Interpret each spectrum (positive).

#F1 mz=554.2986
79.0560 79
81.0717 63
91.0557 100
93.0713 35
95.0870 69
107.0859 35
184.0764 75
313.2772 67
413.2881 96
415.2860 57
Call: Fragments with one fitting formula: 107.0859 C8H11+, 95.0870 C7H11+, 93.0713 C7H9+, 79.0560 C6H7+. Retention 182 s.

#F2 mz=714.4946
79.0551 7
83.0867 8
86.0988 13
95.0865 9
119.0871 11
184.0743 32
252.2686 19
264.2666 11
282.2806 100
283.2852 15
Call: Fragments with one fitting formula: 95.0865 C7H11+, 83.0867 C6H11+, 79.0551 C6H7+. Retention 171 s.

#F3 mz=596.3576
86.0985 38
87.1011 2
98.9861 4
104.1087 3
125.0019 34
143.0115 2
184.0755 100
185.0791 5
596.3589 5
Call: Probably PC 20:1;O2, C28H54NO10P, as [M+H]+. Retention 181 s.

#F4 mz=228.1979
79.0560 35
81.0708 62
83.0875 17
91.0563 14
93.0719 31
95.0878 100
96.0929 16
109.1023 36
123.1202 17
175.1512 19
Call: Ion formula C13H26NO2+; adduct and structure open. This scan alone may not settle the call. Much of the strong signal is not assigned to this ion. Retention 157 s.

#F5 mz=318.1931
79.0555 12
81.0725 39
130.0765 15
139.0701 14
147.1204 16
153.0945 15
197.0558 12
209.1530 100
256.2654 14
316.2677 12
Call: Fragments with one fitting formula: 79.0555 C6H7+. Retention 161 s.

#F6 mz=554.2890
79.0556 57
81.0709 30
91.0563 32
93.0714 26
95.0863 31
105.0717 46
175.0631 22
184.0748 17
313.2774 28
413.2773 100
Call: Fragments with one fitting formula: 95.0863 C7H11+, 93.0714 C7H9+, 81.0709 C6H9+, 79.0556 C6H7+. Retention 180 s.

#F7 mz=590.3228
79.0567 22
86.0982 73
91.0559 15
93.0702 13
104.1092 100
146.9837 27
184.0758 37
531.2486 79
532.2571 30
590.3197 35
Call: Ion formula C30H50NNaO7P+; adduct and structure open. Retention 175 s.
Annotated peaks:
86.0982 = C5H12N+
91.0559 = C7H7+
93.0702 = C7H9+
146.9837 = C4H4O4P+
184.0758 = C12H10NO+
531.2486 = C27H41NaO7P+ (loss of C3H9N)
590.3197 = C30H50NNaO7P+ (precursor)

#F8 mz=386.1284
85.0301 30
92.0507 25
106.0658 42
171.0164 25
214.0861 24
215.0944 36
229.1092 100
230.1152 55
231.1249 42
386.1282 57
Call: C18H20N5O3S+; most likely C18H19N5O3S as [M+H]+. No structure assigned. Retention 163 s.
Candidates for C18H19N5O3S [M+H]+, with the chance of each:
COc1ccc(C)c(Nc2nccnc2NS(=O)(=O)c2cccc(N)c2)c1, p=0.21
not listed, p=0.79
Annotated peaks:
85.0301 = C4H5O2+
92.0507 = C6H6N+
106.0658 = C7H8N+
214.0861 = C13H12NO2+ (loss of C5H8N4OS)
229.1092 = C12H13N4O+ (loss of C6H7NO2S)
231.1249 = C12H15N4O+ (loss of C6H5NO2S)
386.1282 = C18H20N5O3S+ (precursor)

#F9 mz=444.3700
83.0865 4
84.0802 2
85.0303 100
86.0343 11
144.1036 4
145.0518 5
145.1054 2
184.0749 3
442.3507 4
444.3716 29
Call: Ion formula C25H50NO5+; adduct and structure open. This scan alone may not settle the call. Much of the strong signal is not assigned to this ion. Retention 180 s.

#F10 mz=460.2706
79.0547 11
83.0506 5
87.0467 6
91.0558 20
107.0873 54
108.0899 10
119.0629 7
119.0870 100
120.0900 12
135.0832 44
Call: Ion formula C26H38NO6+; adduct and structure open. This scan alone may not settle the call. Retention 168 s.
Annotated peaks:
79.0547 = C6H7+
83.0506 = C5H7O+
91.0558 = C7H7+
107.0873 = C8H11+
119.0870 = C9H11+

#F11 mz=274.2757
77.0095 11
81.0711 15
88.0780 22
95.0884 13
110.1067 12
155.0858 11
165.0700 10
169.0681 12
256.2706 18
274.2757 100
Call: Tentative composition C16H36NO2+. This scan alone may not settle the call. Retention 156 s.

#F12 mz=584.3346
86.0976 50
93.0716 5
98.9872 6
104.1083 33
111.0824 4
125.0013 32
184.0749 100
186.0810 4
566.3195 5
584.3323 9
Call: A weak lead: LPC 22:6;O, C30H50NO8P, [M+H]+. Retention 165 s.
Annotated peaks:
86.0976 = C5H12N+
93.0716 = C7H9+
104.1083 = C5H14NO+
566.3195 = C30H49NO7P+ (loss of H2O)
584.3323 = C30H51NO8P+ (precursor)

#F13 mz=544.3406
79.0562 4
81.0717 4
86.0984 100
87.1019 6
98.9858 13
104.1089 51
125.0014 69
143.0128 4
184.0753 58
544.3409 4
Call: Ion formula C28H51NO7P+; adduct and structure open. Much of the strong signal is not assigned to this ion. Retention 182 s.

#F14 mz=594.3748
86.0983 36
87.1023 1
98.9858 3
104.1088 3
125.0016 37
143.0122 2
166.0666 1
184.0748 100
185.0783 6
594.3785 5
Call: Probably PC 21:1;O, C29H57NO9P, as [M]+. Retention 187 s.

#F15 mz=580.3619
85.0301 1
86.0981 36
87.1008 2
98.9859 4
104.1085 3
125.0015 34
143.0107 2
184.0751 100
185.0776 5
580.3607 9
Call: C28H55NO9P+; most likely C28H54NO9P as [M+H]+. No structure assigned. Retention 183 s.
Annotated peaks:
86.0981 = C5H12N+
98.9859 = H4O4P+
580.3607 = C28H55NO9P+ (precursor)

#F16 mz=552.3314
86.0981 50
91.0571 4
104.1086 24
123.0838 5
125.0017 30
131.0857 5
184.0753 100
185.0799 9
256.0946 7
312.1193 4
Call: A weak lead: PC 18:1;O, C26H50NO9P, [M+H]+. Retention 159 s.
Annotated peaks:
86.0981 = C5H12N+
104.1086 = C5H14NO+
131.0857 = C10H11+
312.1193 = C11H23NO7P+

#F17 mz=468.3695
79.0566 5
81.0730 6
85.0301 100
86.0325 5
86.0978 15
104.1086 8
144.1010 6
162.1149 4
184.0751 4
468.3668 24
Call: Tentative composition C27H50NO5+. This scan alone may not settle the call. Retention 175 s.
Annotated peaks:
85.0301 = C4H5O2+
86.0978 = C5H12N+
104.1086 = C5H14NO+
144.1010 = C7H14NO2+
184.0751 = C12H10NO+

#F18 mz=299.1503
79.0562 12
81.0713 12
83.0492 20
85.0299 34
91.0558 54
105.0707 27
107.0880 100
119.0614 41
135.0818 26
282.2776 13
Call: Tentative composition C15H23O6+. This ion alone may not settle the call. Much of the strong signal is not assigned to this ion. Retention 168 s.

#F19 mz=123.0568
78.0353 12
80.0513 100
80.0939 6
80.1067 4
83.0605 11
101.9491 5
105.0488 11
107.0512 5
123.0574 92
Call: Precursor loses HNCO to 80.0513, CH3NO to 78.0353. Retention 161 s.

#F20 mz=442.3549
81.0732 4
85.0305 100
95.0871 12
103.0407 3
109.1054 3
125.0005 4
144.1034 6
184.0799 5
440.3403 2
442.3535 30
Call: Tentative composition C25H48NO5+. Much of the strong signal is not assigned to this ion. Retention 175 s.

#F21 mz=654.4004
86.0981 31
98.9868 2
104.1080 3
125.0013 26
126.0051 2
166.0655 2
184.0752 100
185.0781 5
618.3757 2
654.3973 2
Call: Tentative composition C31H61NO11P+. This ion alone may not settle the call. Retention 177 s.
Annotated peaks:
86.0981 = C5H12N+
654.3973 = C31H61NO11P+ (precursor)

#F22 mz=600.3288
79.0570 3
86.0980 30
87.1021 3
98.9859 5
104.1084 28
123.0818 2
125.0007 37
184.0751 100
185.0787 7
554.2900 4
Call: C30H51NO9P+; most likely C30H50NO9P as [M+H]+. No structure assigned. Likely class: Glycerophospholipids. Retention 159 s.
Annotated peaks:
86.0980 = C5H12N+
98.9859 = H4O4P+
104.1084 = C5H14NO+
554.2900 = C28H45NO8P+ (loss of C2H6O)

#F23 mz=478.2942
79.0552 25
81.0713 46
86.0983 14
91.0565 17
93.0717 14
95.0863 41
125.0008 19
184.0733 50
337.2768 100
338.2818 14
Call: Tentative composition C23H45NO7P+. Retention 172 s.
Annotated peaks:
79.0552 = C6H7+
81.0713 = C6H9+
93.0717 = C7H9+
95.0863 = C7H11+
184.0733 = C5H15NO4P+
337.2768 = C21H37O3+ (loss of C2H8NO4P)

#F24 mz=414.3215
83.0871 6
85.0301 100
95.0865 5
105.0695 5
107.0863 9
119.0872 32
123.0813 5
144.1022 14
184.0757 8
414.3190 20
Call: A weak lead: CAR 16:1;O, C23H43NO5, [M+H]+. Retention 165 s.
Annotated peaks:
83.0871 = C6H11+
85.0301 = C4H5O2+
95.0865 = C7H11+
105.0695 = C8H9+
107.0863 = C8H11+
119.0872 = C9H11+
123.0813 = C8H11O+
144.1022 = C7H14NO2+
414.3190 = C23H44NO5+ (precursor)

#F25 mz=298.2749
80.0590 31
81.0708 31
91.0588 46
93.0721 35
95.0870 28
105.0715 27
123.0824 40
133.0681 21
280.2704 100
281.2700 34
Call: Tentative composition C18H36NO2+. Much of the strong signal is not assigned to this ion. Retention 162 s.

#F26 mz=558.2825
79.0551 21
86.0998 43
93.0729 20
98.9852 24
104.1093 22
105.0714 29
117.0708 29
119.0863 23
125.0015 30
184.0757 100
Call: Fragments with one fitting formula: 119.0863 C9H11+, 117.0708 C9H9+, 79.0551 C6H7+. Retention 165 s.

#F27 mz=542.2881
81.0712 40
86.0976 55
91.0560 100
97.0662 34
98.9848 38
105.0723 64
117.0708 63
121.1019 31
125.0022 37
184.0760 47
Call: Tentative composition C27H45NO8P+. Retention 162 s.
Annotated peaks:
81.0712 = C6H9+
86.0976 = C5H12N+
91.0560 = C7H7+
97.0662 = C6H9O+
98.9848 = H4O4P+
117.0708 = C9H9+
121.1019 = C9H13+
184.0760 = C12H10NO+

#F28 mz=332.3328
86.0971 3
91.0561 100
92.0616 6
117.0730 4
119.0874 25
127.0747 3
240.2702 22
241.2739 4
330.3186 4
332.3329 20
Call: Ion formula C23H42N+; adduct and structure open. This scan alone may not settle the call. Much of the strong signal is not assigned to this ion. Retention 186 s.

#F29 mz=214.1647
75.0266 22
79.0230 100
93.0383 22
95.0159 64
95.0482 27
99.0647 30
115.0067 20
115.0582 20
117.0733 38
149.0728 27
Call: Unknown. Retention 156 s.

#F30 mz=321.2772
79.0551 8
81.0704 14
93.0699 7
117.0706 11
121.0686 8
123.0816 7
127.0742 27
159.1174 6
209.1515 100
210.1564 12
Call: Tentative composition C21H37O2+. This scan alone may not settle the call. Retention 162 s.

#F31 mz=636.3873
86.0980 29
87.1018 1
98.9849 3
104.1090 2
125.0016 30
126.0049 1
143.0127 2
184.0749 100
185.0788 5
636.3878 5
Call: Tentative composition C31H59NO10P+. Retention 184 s.
Annotated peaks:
86.0980 = C5H12N+

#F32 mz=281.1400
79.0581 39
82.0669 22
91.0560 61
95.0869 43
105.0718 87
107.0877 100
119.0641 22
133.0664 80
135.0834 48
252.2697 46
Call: Tentative composition C15H21O5+. This scan alone may not settle the call. Much of the strong signal is not assigned to this ion. Retention 170 s.

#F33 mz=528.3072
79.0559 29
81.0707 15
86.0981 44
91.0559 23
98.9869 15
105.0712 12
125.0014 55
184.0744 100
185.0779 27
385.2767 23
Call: Ion formula C27H47NO7P+; adduct and structure open. This scan alone may not settle the call. Retention 188 s.
Annotated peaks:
79.0559 = C6H7+
81.0707 = C6H9+
86.0981 = C5H12N+
91.0559 = C7H7+
105.0712 = C8H9+
385.2767 = C25H37O3+ (loss of C2H10NO4P)

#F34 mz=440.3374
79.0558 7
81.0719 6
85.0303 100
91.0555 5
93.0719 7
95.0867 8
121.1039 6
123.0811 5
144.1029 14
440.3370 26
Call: Tentative composition C25H46NO5+. This scan alone may not settle the call. Much of the strong signal is not assigned to this ion. Retention 166 s.

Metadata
Source: Mus musculus
MS platform: maXis
Study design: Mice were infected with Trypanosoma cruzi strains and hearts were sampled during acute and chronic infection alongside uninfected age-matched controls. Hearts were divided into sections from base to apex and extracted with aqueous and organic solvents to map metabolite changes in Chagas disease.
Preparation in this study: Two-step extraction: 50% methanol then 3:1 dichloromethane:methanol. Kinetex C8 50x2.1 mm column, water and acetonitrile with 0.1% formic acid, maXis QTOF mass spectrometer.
Material: heart tissue
Health: acute Trypanosoma cruzi infection (Chagas disease)
Title: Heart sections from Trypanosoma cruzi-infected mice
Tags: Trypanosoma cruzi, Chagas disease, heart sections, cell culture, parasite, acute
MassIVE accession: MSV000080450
